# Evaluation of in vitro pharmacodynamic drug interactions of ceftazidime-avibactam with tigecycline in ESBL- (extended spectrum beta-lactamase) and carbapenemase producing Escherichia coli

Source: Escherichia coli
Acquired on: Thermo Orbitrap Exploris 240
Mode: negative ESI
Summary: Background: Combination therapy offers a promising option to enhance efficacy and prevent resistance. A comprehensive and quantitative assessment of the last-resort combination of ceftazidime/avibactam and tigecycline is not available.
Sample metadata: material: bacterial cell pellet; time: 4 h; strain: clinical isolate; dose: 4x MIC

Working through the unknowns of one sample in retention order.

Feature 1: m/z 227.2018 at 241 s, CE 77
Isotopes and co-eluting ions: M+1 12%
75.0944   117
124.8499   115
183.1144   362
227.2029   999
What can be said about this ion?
The ion is C14H27O2-.

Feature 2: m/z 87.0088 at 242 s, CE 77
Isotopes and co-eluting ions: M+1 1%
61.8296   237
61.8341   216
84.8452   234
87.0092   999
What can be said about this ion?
The ion is C3H3O3-. This scan alone may not settle the call.

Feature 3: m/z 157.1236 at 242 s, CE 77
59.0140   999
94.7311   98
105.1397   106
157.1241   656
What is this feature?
The ion is C9H17O2-. This scan alone may not settle the call. Estimated probability 0.98. The spectrum may be mixed.
Peaks:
59.0140 C2H3O2- (loss of C7H14)
157.1241 precursor

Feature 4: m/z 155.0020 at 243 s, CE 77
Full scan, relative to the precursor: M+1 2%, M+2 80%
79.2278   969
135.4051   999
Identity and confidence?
Ion formula probably C3H7O5S-. This scan alone may not settle the call. Much of the strong signal is not assigned to this ion.

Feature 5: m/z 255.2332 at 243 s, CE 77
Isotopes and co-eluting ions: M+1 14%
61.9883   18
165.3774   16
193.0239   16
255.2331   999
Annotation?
The ion is C16H31O2-. This scan alone may not settle the call.

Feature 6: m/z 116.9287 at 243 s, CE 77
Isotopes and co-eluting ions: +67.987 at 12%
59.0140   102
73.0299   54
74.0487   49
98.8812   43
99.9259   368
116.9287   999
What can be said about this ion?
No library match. Formula: undetermined.

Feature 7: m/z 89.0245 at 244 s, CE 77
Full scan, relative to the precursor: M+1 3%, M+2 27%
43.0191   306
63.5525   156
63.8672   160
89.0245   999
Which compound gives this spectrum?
The ion is C3H5O3-. This scan alone may not settle the call.

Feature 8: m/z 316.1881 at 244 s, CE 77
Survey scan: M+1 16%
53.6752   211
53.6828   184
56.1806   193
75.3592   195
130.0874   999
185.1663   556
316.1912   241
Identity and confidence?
C14H26N3O5-; most likely C14H27N3O5 as [M-H]-. No structure assigned. Likely class: Carboxylic acids and derivatives. Estimated probability 0.81.
Peaks:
130.0874 C6H12NO2- (loss of C8H14N2O3)
185.1663 C10H21N2O- (loss of C4H5NO4)
316.1912 precursor
Chance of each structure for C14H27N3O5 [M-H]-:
0.13 Ser-Val-Leu, CC(C)CC(NC(=O)C(NC(=O)C(N)CO)C(C)C)C(=O)O
0.08 Ser-Val-Ile, CCC(C)C(NC(=O)C(NC(=O)C(N)CO)C(C)C)C(=O)O
0.79 not listed

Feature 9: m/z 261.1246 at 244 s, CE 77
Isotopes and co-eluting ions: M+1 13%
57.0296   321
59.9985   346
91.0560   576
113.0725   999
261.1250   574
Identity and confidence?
C14H17N2O3-; most likely C14H18N2O3 as [M-H]-. No structure assigned. Estimated probability 0.73.
Peaks:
91.0560 C7H7- (loss of C7H10N2O3)
113.0725 C5H9N2O- (loss of C9H8O2)
261.1250 precursor

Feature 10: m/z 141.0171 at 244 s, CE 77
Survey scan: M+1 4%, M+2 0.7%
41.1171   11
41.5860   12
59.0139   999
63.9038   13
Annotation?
Ion formula probably C4H6NaO4-. This ion alone may not settle the call. Estimated probability 0.83.
Peaks:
59.0139 C2H3O2- (loss of C2H3NaO2)

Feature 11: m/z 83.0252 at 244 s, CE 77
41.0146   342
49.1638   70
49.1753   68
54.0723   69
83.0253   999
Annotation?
C3H3N2O-; most likely C3H4N2O as [M-H]-. No structure assigned. This scan alone may not settle the call. Estimated probability 0.92.
Chance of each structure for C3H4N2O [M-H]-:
0.38 N-cyanoacetamide, CC(=O)NC#N
0.62 not listed

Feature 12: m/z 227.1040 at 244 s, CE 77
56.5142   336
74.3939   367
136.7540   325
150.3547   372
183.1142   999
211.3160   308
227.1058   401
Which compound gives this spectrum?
The ion is C10H15N2O4-. This scan alone may not settle the call. The spectrum may be mixed.

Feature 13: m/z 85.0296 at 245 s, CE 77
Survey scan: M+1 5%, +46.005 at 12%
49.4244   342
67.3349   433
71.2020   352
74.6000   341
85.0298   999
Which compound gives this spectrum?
The ion is C4H5O2-. This scan alone may not settle the call. Much of the strong signal is not assigned to this ion.

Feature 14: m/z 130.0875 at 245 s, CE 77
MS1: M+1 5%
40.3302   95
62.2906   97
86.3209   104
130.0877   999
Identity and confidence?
The ion is C6H12NO2-. This scan alone may not settle the call.

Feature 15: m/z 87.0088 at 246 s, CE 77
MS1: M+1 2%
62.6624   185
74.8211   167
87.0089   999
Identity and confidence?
The ion is C3H3O3-. This scan alone may not settle the call.
